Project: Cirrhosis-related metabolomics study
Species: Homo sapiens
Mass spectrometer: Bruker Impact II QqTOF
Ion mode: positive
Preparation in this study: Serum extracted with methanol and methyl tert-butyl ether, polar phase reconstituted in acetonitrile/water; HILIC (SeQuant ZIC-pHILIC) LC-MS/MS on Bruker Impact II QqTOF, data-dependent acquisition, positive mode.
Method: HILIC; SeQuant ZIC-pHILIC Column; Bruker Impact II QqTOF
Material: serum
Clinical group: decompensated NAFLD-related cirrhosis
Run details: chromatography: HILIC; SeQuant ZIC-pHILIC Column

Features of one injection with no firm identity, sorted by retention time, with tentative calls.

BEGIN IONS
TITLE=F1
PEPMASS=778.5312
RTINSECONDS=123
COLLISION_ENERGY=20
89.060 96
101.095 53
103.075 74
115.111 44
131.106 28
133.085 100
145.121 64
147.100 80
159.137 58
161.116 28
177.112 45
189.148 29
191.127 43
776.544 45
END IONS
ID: Best ion formula, uncertain: C40H76NO13+. The call may need more than this one scan. Estimated probability 0.55. The spectrum may be mixed.
Peak formulas, by exact mass: 191.127 C9H19O4+; 189.148 C10H21O3+; 177.112 C8H17O4+; 161.116 C8H17O3+; 159.137 C9H19O2+; 147.100 C7H15O3+; 145.121 C8H17O2+; 133.085 C6H13O3+; 131.106 C7H15O2+; 115.111 C7H15O+; 103.075 C5H11O2+; 101.095 C6H13O+; 89.060 C4H9O2+

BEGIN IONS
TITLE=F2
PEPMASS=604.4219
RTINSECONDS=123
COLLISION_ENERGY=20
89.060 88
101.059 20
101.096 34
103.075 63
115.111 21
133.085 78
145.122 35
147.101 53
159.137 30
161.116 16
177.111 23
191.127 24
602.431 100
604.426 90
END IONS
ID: C28H62NO12+; most likely C28H58O12 as [M+NH4]+. No structure assigned. Likely class: Organooxygen compounds. This scan alone may not settle the call. Estimated probability 0.87.
Peak formulas, by exact mass: 604.426 C28H62NO12+ precursor; 191.127 C9H19O4+; 177.111 C8H17O4+; 161.116 C8H17O3+; 159.137 C9H19O2+; 147.101 C7H15O3+; 145.122 C8H17O2+; 133.085 C6H13O3+; 115.111 C7H15O+; 103.075 C5H11O2+; 101.096 C6H13O+; 101.059 C5H9O2+; 89.060 C4H9O2+

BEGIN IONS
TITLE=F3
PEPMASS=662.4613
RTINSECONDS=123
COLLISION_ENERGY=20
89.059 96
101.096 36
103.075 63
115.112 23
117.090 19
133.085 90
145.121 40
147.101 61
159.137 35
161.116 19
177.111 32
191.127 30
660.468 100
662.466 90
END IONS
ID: Best ion formula, uncertain: C31H68NO13+. Estimated probability 0.81. The spectrum may be mixed.
Peak formulas, by exact mass: 662.466 C31H68NO13+ precursor; 191.127 C9H19O4+; 177.111 C8H17O4+; 161.116 C8H17O3+; 159.137 C9H19O2+; 147.101 C7H15O3+; 145.121 C8H17O2+; 133.085 C6H13O3+; 117.090 C6H13O2+; 115.112 C7H15O+; 103.075 C5H11O2+; 101.096 C6H13O+; 89.059 C4H9O2+

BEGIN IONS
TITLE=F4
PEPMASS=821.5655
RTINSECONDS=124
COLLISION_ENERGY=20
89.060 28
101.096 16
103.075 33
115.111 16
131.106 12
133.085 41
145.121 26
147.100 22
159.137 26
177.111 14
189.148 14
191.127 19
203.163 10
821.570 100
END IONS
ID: Reads as multiply charged ion. This ion alone may not settle the call. Estimated probability 0.90. The spectrum may be mixed.

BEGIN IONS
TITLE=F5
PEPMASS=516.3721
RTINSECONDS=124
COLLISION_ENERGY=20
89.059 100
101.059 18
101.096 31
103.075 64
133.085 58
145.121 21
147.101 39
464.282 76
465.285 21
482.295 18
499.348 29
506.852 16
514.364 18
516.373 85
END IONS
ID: Best ion formula, uncertain: C24H54NO10+. The call may need more than this one scan. Estimated probability 0.76.
Peak formulas, by exact mass: 516.373 C24H54NO10+ precursor; 499.348 C24H51O10+; 147.101 C7H15O3+; 145.121 C8H17O2+; 133.085 C6H13O3+; 103.075 C5H11O2+; 101.096 C6H13O+; 101.059 C5H9O2+; 89.059 C4H9O2+

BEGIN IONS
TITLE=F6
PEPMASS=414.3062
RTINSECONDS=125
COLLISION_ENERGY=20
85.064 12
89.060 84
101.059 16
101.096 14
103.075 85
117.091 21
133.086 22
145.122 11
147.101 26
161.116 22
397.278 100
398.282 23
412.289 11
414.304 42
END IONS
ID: C19H44NO8+; most likely C19H40O8 as [M+NH4]+. No structure assigned. Estimated probability 0.84.
Peak formulas, by exact mass: 414.304 C19H44NO8+ precursor; 397.278 C19H41O8+; 161.116 C8H17O3+; 147.101 C7H15O3+; 145.122 C8H17O2+; 133.086 C6H13O3+; 117.091 C6H13O2+; 103.075 C5H11O2+; 101.096 C6H13O+; 101.059 C5H9O2+; 89.060 C4H9O2+; 85.064 C5H9O+

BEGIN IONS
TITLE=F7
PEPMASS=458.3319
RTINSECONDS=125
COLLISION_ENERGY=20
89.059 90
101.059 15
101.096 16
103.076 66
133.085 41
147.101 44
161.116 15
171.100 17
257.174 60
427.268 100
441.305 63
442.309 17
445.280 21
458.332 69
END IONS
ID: Best ion formula, uncertain: C21H48NO9+. Likely class: Organooxygen compounds. Estimated probability 0.69.
Peak formulas, by exact mass: 458.332 C21H48NO9+ precursor; 441.305 C21H45O9+; 171.100 C9H15O3+; 161.116 C8H17O3+; 147.101 C7H15O3+; 133.085 C6H13O3+; 103.076 C5H11O2+; 101.096 C6H13O+; 101.059 C5H9O2+; 89.059 C4H9O2+
Chance of each structure for C21H44O9 [M+NH4]+: CCCCOCCOCCOCCOCCOCCOCCOCCOCCOC: 0.18; something else: 0.82

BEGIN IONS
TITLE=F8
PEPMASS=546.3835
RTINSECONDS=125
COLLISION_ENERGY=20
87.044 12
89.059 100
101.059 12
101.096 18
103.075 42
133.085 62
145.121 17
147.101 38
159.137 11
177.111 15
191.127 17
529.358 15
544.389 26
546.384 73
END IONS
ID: C25H56NO11+; most likely C25H52O11 as [M+NH4]+. No structure assigned. Likely class: Organooxygen compounds. Estimated probability 0.88.
Peak formulas, by exact mass: 546.384 C25H56NO11+ precursor; 529.358 C25H53O11+; 191.127 C9H19O4+; 177.111 C8H17O4+; 159.137 C9H19O2+; 147.101 C7H15O3+; 145.121 C8H17O2+; 133.085 C6H13O3+; 103.075 C5H11O2+; 101.096 C6H13O+; 101.059 C5H9O2+; 89.059 C4H9O2+; 87.044 C4H7O2+
Chance of each structure for C25H52O11 [M+NH4]+: CCCOCCOCCOCCOCCOCCOCCOCCOCCOCCOCCOCC: 0.07; CCCCOCCOCCOCCOCCOCCOCCOCCOCCOCCOCCOC: 0.05; something else: 0.88

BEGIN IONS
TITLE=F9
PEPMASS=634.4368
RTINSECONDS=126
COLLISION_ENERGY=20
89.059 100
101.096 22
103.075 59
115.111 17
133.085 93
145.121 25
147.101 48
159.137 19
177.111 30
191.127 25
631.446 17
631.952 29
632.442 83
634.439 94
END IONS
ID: C29H64NO13+; most likely C29H60O13 as [M+NH4]+. No structure assigned. This scan alone may not settle the call. Estimated probability 0.89.
Peak formulas, by exact mass: 634.439 C29H64NO13+ precursor; 191.127 C9H19O4+; 177.111 C8H17O4+; 159.137 C9H19O2+; 147.101 C7H15O3+; 145.121 C8H17O2+; 133.085 C6H13O3+; 115.111 C7H15O+; 103.075 C5H11O2+; 101.096 C6H13O+; 89.059 C4H9O2+

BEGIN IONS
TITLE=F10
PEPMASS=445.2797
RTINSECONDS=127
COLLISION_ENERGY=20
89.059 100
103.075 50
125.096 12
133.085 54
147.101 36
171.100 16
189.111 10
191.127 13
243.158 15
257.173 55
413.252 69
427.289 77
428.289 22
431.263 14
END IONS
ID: C23H41O8+; most likely C23H40O8 as [M+H]+. No structure assigned. This ion alone may not settle the call. Estimated probability 0.81.
Peak formulas, by exact mass: 431.263 C22H39O8+; 413.252 C22H37O7+; 257.173 C14H25O4+; 243.158 C13H23O4+; 191.127 C9H19O4+; 189.111 C9H17O4+; 171.100 C9H15O3+; 147.101 C7H15O3+; 133.085 C6H13O3+; 125.096 C8H13O+; 103.075 C5H11O2+; 89.059 C4H9O2+

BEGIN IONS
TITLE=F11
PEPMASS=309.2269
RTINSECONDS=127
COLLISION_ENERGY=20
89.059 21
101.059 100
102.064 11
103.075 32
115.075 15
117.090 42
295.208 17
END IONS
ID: Best ion formula, uncertain: C15H33O6+. Estimated probability 0.66.
Peak formulas, by exact mass: 295.208 C14H31O6+; 117.090 C6H13O2+; 115.075 C6H11O2+; 103.075 C5H11O2+; 101.059 C5H9O2+; 89.059 C4H9O2+
Chance of each structure for C15H32O6 [M+H]+: 1,2,3-Tris((1-ethoxy)ethoxy)propane, CCOC(C)OCC(COC(C)OCC)OC(C)OCC: 0.07; CCCOCCOCCOCCOCCOCCOCC: 0.05; CCOCCOCCOCCCOCCOCCOCC (in silico): 0.03; something else: 0.85

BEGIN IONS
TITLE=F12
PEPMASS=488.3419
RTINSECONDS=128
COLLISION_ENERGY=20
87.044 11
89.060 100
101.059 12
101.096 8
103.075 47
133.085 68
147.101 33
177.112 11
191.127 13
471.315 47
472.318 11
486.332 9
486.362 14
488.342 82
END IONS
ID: C22H50NO10+; most likely C22H46O10 as [M+NH4]+. No structure assigned. Likely class: Organooxygen compounds. Estimated probability 0.89.
Peak formulas, by exact mass: 488.342 C22H50NO10+ precursor; 471.315 C22H47O10+; 191.127 C9H19O4+; 177.112 C8H17O4+; 147.101 C7H15O3+; 133.085 C6H13O3+; 103.075 C5H11O2+; 101.096 C6H13O+; 101.059 C5H9O2+; 89.060 C4H9O2+; 87.044 C4H7O2+

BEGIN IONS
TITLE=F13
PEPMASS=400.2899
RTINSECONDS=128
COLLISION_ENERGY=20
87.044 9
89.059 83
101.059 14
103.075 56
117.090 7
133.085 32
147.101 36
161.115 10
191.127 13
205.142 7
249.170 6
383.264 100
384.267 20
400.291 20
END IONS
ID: C18H42NO8+; most likely C18H38O8 as [M+NH4]+. No structure assigned. Likely class: Organooxygen compounds. This scan alone may not settle the call. Estimated probability 0.79.
Peak formulas, by exact mass: 400.291 C18H42NO8+ precursor; 383.264 C18H39O8+; 205.142 C10H21O4+; 191.127 C9H19O4+; 161.115 C8H17O3+; 147.101 C7H15O3+; 133.085 C6H13O3+; 117.090 C6H13O2+; 103.075 C5H11O2+; 101.059 C5H9O2+; 89.059 C4H9O2+; 87.044 C4H7O2+

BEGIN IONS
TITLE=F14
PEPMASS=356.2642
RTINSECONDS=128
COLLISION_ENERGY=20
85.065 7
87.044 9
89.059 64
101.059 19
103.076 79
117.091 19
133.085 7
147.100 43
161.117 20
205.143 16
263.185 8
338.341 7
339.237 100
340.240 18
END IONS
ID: C16H38NO7+; most likely C16H34O7 as [M+NH4]+. No structure assigned. Likely class: Organooxygen compounds. This scan alone may not settle the call. Estimated probability 0.91.
Peak formulas, by exact mass: 339.237 C16H35O7+; 263.185 C13H27O5+; 161.117 C8H17O3+; 147.100 C7H15O3+; 133.085 C6H13O3+; 117.091 C6H13O2+; 103.076 C5H11O2+; 101.059 C5H9O2+; 89.059 C4H9O2+; 87.044 C4H7O2+; 85.065 C5H9O+
Chance of each structure for C16H34O7 [M+NH4]+: OCCCOCCCOCCCOCCCOCCOCCO (in silico): 0.07; CC(O)COC(C)COC(C)COC(C)COCCOCCO: 0.04; something else: 0.89

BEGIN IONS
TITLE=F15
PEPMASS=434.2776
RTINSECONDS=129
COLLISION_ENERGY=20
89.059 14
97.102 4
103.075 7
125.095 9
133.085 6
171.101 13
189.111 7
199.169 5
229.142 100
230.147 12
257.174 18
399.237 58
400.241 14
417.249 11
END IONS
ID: C21H40NO8+; most likely C21H36O8 as [M+NH4]+. No structure assigned. Likely class: Fatty Acyls. Estimated probability 0.98.
Peak formulas, by exact mass: 417.249 C21H37O8+; 399.237 C21H35O7+; 257.174 C14H25O4+; 229.142 C12H21O4+; 199.169 C12H23O2+; 189.111 C9H17O4+; 171.101 C9H15O3+; 133.085 C6H13O3+; 125.095 C8H13O+; 103.075 C5H11O2+; 97.102 C7H13+; 89.059 C4H9O2+
Chance of each structure for C21H36O8 [M+NH4]+: 9-[2-(8-carboxyoctanoyloxy)propoxy]-9-oxononanoic acid, CC(COC(=O)CCCCCCCC(=O)O)OC(=O)CCCCCCCC(=O)O: 0.07; CC(C)(COC(=O)CCCCCCCC(=O)O)COC(=O)CCCCCC(=O)O (in silico): 0.05; something else: 0.88
